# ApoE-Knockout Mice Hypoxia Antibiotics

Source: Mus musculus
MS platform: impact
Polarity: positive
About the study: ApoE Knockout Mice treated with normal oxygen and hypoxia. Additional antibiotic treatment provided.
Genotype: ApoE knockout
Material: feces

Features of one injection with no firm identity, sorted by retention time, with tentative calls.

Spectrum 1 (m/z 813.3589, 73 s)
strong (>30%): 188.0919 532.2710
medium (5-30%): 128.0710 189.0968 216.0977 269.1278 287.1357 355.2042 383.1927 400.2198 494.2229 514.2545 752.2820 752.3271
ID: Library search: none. No formula scored well. By mass alone: 128.0710 C6H10NO2+.

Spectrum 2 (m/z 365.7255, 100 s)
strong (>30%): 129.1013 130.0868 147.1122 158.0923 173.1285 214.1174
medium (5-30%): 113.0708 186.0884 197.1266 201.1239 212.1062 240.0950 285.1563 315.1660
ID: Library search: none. No formula scored well. By mass alone: 147.1122 C6H15N2O2+, 130.0868 C6H12NO2+, 113.0708 C5H9N2O+.

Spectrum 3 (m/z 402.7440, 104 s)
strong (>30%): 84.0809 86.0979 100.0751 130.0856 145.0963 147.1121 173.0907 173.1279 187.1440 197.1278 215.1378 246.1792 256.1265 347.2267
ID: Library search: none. No formula scored well. By mass alone: 147.1121 C6H15N2O2+, 145.0963 C6H13N2O2+, 84.0809 C5H10N+.
